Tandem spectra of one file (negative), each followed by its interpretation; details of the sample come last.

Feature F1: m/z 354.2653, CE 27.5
- large [50-100%]: 59.0138 [C2H3O2-]
- small [0-15%]: 83.0631, 179.0923, 184.1459, 202.9391, 263.1956, 285.2258, 294.2156
Result: Ion formula probably C20H36NO4-. Estimated probability 0.87.

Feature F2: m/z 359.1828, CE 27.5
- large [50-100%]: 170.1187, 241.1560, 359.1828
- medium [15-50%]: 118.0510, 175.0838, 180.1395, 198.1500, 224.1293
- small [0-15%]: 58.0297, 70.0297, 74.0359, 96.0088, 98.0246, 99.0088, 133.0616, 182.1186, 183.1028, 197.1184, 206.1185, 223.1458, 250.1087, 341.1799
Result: By mass alone: 170.1187 C9H16NO2-, 118.0510 C4H8NO3-. Candidate ion formulas, none certain: C16H27N2O7- (score 0.21, explains 87%). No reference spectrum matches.

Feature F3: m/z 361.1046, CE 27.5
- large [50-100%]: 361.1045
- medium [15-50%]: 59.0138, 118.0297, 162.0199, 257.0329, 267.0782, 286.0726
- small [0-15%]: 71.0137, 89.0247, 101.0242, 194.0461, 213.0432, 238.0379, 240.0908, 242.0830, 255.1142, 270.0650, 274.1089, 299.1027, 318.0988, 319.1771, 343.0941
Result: Precursor loses H2O to 343.0941, HNCO to 318.0988, C2H5NO2 to 286.0726. Candidate ion formulas, none certain: C17H17N2O7- (score 0.69, explains 91%). If right, neutral C17H18N2O7, [M-H]-. Under C17H17N2O7-: assigned ions: 343.0941 C17H15N2O6-, 318.0988 C16H16NO6-, 286.0726 C15H12NO5-, 274.1089 C15H16NO4-, 267.0782 C15H11N2O3-, 255.1142 C15H15N2O2-, 242.0830 C14H12NO3-, 194.0461 C9H8NO4-, 118.0297 C7H4NO-, 101.0242 C4H5O3-, 89.0247 C3H5O3-, 71.0137 C3H3O2-, 59.0138 C2H3O2-. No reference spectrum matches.

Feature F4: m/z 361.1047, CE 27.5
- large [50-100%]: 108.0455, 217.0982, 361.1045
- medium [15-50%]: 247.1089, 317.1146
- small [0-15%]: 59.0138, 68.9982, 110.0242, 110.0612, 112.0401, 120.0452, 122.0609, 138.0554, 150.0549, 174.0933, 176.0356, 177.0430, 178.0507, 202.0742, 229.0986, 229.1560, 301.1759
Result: Precursor loses CO2 to 317.1146. By mass alone: 122.0609 C7H8NO-, 110.0612 C6H8NO-, 108.0455 C6H6NO-, 59.0138 C2H3O2-. Candidate ion formulas, none certain: C17H17N2O7- (score 0.25, explains 86%). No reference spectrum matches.

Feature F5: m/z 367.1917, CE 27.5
- large [50-100%]: 177.0921 [C11H13O2-], 293.2123, 367.1915 [C23H27O4- (precursor)]
- small [0-15%]: 55.0822, 59.0138, 69.0094, 125.0967, 185.1184, 311.0201, 312.0689
Result: Ion formula probably C23H27O4-. Estimated probability 0.84.
Structure candidates for C23H28O4 [M-H]-, most likely first: CCCOc1ccc(C2COc3c(ccc4c3CCC(C)(C)O4)C2)c(O)c1 (0.18); other (0.82)

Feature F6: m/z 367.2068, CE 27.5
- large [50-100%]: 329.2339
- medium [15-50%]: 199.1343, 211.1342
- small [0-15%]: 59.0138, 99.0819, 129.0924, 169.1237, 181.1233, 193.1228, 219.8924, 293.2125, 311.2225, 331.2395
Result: By mass alone: 129.0924 C7H13O2-, 59.0138 C2H3O2-. No formula scored well. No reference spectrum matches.

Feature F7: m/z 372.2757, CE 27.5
- large [50-100%]: 59.0138 [C2H3O2-]
- small [0-15%]: 80.0118, 85.0313, 163.1750, 315.3661, 354.0187
Result: Ion formula probably C20H38NO5-. Estimated probability 0.86.

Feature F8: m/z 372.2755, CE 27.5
- large [50-100%]: 59.0138 [C2H3O2-]
- small [0-15%]: 64.0676, 96.0994, 106.1416, 109.1359, 155.1447
Result: Ion C20H38NO5-, likely [M-H]- of C20H39NO5; structure open. Estimated probability 0.80.

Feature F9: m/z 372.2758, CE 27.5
- large [50-100%]: 59.0138 [C2H3O2-]
- small [0-15%]: 115.9209, 312.2552 [C18H34NO3- (loss of C2H4O2)]
Result: Ion C20H38NO5-, likely [M-H]- of C20H39NO5; structure open. Estimated probability 0.79.

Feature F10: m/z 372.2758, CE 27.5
- large [50-100%]: 59.0138 [C2H3O2-]
- small [0-15%]: 252.1222, 312.2546, 340.1374
Result: Ion C20H38NO5-, likely [M-H]- of C20H39NO5; structure open. Estimated probability 0.79.

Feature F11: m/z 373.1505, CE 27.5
- large [50-100%]: 59.0138 [C2H3O2-], 151.0765 [C9H11O2-]
- medium [15-50%]: 133.0658 [C9H9O-]
- small [0-15%]: 71.0138 [C3H3O2-], 85.0296, 89.0245, 101.0243 [C4H5O3-], 102.0557, 128.0352, 129.0389, 153.0195, 161.0451 [C6H9O5-], 175.0974, 181.0154, 182.0215, 295.0611, 310.0883, 313.1291 [C15H21O7- (loss of C2H4O2)], 325.1088, 343.1954
Result: Ion C17H25O9-, likely [M-H]- of C17H26O9; structure open. Estimated probability 0.87.

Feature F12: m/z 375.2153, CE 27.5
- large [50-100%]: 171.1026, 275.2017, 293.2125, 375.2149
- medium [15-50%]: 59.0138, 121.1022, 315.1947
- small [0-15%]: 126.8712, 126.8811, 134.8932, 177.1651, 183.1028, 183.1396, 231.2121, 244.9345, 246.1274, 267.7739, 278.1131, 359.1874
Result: Precursor loses C2H4O2 to 315.1947. By mass alone: 171.1026 C9H15O3-, 121.1022 C9H13-, 59.0138 C2H3O2-. No formula scored well. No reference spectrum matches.

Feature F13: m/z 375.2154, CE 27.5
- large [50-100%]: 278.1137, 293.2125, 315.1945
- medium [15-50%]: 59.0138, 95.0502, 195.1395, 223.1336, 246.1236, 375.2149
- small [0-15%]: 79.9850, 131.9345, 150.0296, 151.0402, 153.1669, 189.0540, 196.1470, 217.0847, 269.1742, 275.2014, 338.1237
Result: Precursor loses C2H4O2 to 315.1945. By mass alone: 95.0502 C6H7O-, 59.0138 C2H3O2-. No formula scored well. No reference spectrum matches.

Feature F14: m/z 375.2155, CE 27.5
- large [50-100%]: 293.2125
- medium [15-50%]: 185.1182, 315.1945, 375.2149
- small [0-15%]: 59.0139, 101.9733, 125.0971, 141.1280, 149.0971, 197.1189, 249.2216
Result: Precursor loses C2H4O2 to 315.1945. By mass alone: 125.0971 C8H13O-, 59.0139 C2H3O2-. No formula scored well. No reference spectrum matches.

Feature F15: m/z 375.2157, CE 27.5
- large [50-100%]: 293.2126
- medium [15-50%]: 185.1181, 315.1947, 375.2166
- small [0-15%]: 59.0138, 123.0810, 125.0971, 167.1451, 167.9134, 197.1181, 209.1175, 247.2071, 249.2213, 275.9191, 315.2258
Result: Precursor loses C2H4O2 to 315.1947. By mass alone: 125.0971 C8H13O-, 59.0138 C2H3O2-. No formula scored well. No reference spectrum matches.

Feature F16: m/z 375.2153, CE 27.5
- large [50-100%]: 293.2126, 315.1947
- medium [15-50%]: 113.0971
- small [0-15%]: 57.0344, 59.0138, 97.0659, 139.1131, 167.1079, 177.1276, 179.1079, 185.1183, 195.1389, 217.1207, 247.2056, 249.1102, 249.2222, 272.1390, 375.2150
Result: Precursor loses C2H4O2 to 315.1947. By mass alone: 113.0971 C7H13O-, 59.0138 C2H3O2-. No formula scored well. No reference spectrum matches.

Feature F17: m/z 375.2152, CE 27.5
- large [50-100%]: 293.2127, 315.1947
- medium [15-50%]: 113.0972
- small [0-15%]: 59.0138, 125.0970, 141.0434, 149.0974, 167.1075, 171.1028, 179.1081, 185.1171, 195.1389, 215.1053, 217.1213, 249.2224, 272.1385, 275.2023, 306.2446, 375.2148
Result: Precursor loses C2H4O2 to 315.1947. By mass alone: 113.0972 C7H13O-, 59.0138 C2H3O2-. No formula scored well. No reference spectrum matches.

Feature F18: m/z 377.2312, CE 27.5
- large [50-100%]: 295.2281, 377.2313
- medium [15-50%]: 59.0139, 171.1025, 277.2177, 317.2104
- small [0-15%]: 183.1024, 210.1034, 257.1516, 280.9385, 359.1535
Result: Precursor loses C2H4O2 to 317.2104. By mass alone: 59.0139 C2H3O2-. No formula scored well. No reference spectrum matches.

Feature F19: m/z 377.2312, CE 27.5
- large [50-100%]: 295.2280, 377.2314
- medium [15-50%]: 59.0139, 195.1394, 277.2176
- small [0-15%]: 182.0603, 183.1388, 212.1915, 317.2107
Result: Precursor loses C2H4O2 to 317.2107. By mass alone: 59.0139 C2H3O2-. No formula scored well. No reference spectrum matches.

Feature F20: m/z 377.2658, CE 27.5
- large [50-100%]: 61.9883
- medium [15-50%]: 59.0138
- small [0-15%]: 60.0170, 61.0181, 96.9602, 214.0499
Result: By mass alone: 59.0138 C2H3O2-. Candidate ion formulas, none certain: C18H37N2O6- (score 0.63, explains 67%). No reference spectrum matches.

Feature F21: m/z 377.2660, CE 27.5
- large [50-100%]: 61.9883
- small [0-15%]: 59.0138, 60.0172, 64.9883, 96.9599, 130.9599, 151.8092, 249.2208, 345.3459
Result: By mass alone: 59.0138 C2H3O2-. Candidate ion formulas, none certain: C18H37N2O6- (score 0.54, explains 55%). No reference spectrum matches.

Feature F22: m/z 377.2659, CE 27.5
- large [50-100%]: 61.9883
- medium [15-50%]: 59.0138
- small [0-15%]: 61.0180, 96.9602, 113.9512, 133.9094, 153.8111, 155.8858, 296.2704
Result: By mass alone: 59.0138 C2H3O2-. Candidate ion formulas, none certain: C18H37N2O6- (score 0.70, explains 56%). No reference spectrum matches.

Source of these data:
Organism listed for the study: Astragalus membranaceus
MS platform: Q Exactive
Data set: Reference metabolome of Astragalus membranaceus, several tissues, redundant spectra removed
